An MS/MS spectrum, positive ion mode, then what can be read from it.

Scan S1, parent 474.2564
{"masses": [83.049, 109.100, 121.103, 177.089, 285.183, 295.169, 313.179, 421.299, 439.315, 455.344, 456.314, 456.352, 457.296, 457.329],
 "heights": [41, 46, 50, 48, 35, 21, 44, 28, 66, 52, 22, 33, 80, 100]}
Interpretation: Ion formula probably C27H37O7+. What was isolated is the M+1 isotope of that ion. tR 316 s.

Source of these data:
Source given for the study: eudicotyledons
Acquired on: Maxis II q-TOF
Preparation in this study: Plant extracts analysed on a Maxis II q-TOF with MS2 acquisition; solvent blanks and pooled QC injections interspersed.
Dataset: Various plant parts
Tags: Euphorbia, LC-MS
MassIVE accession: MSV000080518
